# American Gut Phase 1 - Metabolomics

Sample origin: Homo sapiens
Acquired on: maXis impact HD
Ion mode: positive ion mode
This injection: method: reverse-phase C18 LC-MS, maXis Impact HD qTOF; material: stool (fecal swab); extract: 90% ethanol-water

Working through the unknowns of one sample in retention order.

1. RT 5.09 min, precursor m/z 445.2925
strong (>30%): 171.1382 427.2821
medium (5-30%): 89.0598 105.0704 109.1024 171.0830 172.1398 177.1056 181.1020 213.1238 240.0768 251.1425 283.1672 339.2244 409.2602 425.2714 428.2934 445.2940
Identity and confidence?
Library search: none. Formula: undetermined. Low-mass fragments fit 89.0598 C4H9O2+.

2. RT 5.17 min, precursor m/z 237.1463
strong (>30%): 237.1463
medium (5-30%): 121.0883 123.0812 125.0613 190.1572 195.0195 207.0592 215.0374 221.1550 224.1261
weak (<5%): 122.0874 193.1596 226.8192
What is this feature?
Composition C12H22NaO3+; not identified further. This ion alone may not settle the call.

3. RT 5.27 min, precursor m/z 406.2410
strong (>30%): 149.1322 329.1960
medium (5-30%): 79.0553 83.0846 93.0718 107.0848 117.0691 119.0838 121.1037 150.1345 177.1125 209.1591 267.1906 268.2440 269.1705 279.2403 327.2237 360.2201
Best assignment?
Tentative composition C23H36NO3S+.

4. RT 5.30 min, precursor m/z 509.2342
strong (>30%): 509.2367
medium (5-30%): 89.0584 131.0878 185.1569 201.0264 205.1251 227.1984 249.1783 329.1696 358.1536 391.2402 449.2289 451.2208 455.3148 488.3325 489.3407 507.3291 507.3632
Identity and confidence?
Tentative composition C24H38NaO10+. A better scan would help confirm this.

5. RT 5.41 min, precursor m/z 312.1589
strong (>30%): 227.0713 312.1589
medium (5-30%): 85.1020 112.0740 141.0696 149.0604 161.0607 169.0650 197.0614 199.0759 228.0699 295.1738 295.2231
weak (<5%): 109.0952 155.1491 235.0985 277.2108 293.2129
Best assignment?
Composition C19H22NO3+; not identified further. A better scan would help confirm this.

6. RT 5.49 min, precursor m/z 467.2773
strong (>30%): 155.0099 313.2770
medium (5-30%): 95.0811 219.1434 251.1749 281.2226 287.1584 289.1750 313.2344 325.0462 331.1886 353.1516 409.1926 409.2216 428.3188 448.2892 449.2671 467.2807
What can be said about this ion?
Tentative composition C22H44O8P+.

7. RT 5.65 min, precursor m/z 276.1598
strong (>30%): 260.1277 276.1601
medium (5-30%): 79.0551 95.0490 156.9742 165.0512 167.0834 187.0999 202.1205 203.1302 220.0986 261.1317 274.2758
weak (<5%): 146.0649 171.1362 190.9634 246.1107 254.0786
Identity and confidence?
Tentative composition C16H22NO3+. A better scan would help confirm this.

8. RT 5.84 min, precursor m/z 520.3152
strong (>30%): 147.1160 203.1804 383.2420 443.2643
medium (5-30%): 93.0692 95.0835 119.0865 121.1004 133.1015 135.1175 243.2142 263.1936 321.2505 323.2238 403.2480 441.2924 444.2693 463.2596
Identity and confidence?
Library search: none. Formula: undetermined. Low-mass fragments fit 147.1160 C11H15+, 121.1004 C9H13+, 93.0692 C7H9+.

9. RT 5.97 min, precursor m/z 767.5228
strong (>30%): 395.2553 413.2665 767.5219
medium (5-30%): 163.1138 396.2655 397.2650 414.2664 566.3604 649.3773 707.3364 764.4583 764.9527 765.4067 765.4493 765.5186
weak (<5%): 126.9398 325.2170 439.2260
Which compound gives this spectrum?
Tentative composition C48H72NaO6+. A better scan would help confirm this.
Assigned peaks: 395.2553 = C24H36NaO3+; 396.2655 = C26H36O3+•; 413.2665 = C26H37O4+

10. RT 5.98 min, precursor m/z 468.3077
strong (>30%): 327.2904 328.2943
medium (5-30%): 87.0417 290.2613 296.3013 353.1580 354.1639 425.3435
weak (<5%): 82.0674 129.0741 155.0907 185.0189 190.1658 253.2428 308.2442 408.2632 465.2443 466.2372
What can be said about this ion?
Composition C22H47NO7P+; not identified further.

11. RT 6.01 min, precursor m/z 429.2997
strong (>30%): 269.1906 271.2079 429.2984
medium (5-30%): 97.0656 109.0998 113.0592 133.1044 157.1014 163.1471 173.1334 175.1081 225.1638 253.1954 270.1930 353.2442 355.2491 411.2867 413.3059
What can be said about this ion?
Tentative composition C27H41O4+.

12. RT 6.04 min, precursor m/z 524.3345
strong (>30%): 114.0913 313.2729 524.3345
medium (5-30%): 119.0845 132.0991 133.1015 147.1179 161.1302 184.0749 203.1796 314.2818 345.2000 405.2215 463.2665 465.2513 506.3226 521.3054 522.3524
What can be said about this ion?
[M+H]+ of C25H50NO8P; a weak lead is CCCCCCCCCCCCCCCC(=O)OCC(O)COP(=O)(O)OCCNC(=O)CCC or something close to it.
Assigned peaks: 114.0913 = C6H12NO+; 119.0845 = C9H11+; 133.1015 = C10H13+; 184.0749 = C12H10NO+; 203.1796 = C15H23+; 313.2729 = C19H37O3+; 506.3226 = C25H49NO7P+ (loss of H2O); 524.3345 = C25H51NO8P+ precursor
Ranked candidates for C25H50NO8P [M+H]+: CCCCCCCCCCCCCCCC(=O)OCC(O)COP(=O)(O)OCCNC(=O)CCC (0.66); other (0.34)

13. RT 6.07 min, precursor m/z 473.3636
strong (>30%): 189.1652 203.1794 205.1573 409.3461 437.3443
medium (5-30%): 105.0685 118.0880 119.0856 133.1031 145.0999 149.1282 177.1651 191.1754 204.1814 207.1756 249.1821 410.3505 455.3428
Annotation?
Composition C30H49O4+; not identified further. A better scan would help confirm this.
Assigned peaks: 105.0685 = C8H9+; 119.0856 = C9H11+; 145.0999 = C11H13+; 203.1794 = C15H23+; 205.1573 = C14H21O+; 409.3461 = C29H45O+ (loss of CH2O2 + H2O)
Ranked candidates for C30H48O4 [M+H]+: Echinocystic acid, CC1(C)CCC2(C(=O)O)C(O)CC3(C)C(=CCC4C5(C)CCC(O)C(C)(C)C5CCC43C)C2C1 (0.09); Triptotriterpenic acid A, CC1(C(=O)O)CC(O)C2(C)CCC3(C)C(=CCC4C5(C)CCC(O)C(C)(C)C5CCC43C)C2C1 (0.05); Pomolic acid, CC1CCC2(C(=O)O)CCC3(C)C(=CCC4C5(C)CCC(O)C(C)(C)C5CCC43C)C2C1(C)O (0.04); Maslinic acid, CC1(C)CCC2(C(=O)O)CCC3(C)C(=CCC4C5(C)CC(O)C(O)C(C)(C)C5CCC43C)C2C1 (0.04); Corosolic acid, CC1CCC2(C(=O)O)CCC3(C)C(=CCC4C5(C)CC(O)C(O)C(C)(C)C5CCC43C)C2C1C (0.04); other (0.74)

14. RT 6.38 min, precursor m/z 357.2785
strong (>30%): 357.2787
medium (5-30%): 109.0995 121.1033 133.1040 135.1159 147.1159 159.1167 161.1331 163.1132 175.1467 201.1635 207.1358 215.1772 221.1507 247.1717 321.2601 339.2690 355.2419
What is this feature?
Composition C24H37O2+; not identified further.

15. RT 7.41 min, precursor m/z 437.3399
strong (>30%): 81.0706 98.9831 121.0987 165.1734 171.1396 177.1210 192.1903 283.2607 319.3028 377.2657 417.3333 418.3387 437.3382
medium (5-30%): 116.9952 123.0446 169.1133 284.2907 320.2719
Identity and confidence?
Tentative composition C30H45O2+. A better scan would help confirm this.

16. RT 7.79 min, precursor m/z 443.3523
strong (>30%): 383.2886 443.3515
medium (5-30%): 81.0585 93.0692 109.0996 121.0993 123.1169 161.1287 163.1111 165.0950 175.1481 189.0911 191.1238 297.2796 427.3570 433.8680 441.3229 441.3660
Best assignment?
Composition C29H47O3+; not identified further. A better scan would help confirm this.

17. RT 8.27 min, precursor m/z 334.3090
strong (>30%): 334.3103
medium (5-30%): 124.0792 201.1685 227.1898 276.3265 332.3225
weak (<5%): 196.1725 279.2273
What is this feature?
Tentative composition C22H40NO+. A better scan would help confirm this.

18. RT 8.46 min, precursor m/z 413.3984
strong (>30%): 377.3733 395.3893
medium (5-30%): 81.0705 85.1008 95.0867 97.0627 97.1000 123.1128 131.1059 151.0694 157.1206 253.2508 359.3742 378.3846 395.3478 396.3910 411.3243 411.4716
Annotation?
Tentative composition C26H53O3+.

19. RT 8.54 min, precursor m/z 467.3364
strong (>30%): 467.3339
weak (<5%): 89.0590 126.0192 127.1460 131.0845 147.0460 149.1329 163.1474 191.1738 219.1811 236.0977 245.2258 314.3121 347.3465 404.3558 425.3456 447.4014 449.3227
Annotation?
Tentative composition C27H47O6+.

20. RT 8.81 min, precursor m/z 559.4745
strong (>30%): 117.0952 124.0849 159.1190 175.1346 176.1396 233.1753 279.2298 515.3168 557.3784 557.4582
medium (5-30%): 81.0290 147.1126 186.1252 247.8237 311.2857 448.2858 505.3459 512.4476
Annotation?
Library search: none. Formula: undetermined. Low-mass fragments fit 147.1126 C6H15N2O2+.

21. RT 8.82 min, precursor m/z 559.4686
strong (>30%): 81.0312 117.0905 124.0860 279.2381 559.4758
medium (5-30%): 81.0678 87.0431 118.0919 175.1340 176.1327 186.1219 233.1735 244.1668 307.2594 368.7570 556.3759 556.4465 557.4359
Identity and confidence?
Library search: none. Formula: undetermined. Low-mass fragments fit 117.0905 C6H13O2+.

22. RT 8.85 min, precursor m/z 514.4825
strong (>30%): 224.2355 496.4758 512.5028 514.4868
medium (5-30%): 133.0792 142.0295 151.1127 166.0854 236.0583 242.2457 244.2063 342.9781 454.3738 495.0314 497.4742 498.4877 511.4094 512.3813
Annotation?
Composition C31H64NO4+; not identified further.

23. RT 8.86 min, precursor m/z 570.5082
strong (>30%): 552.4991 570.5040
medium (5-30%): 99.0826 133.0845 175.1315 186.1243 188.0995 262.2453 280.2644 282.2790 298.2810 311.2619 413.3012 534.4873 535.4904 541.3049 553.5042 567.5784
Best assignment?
Tentative composition C34H68NO5+.

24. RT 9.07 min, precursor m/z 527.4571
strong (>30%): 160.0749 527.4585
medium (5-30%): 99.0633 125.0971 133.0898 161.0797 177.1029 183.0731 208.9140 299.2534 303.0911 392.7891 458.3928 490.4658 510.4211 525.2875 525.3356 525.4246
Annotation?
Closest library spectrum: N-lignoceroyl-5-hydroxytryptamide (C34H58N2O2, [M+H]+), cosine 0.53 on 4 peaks; too weak to name it. Formula: undetermined. Low-mass fragments fit 160.0749 C10H10NO+.

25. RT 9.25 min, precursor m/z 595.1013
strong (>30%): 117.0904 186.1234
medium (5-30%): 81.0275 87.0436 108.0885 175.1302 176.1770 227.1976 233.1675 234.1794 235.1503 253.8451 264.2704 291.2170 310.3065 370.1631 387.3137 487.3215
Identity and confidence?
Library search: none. Formula: undetermined. Low-mass fragments fit 117.0904 C6H13O2+, 87.0436 C4H7O2+.

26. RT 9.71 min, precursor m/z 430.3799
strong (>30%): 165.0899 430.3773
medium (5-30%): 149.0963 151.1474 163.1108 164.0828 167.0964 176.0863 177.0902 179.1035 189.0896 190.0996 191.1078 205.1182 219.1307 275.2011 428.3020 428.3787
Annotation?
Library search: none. Formula: undetermined. Low-mass fragments fit 163.1108 C11H15O+, 151.1474 C11H19+.

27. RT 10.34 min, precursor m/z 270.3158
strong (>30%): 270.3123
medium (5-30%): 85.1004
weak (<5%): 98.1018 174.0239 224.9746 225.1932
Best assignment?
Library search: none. Candidate ion formulas, none certain: C18H40N+ (score 0.58, explains 37%). Low-mass fragments fit 85.1004 C6H13+.
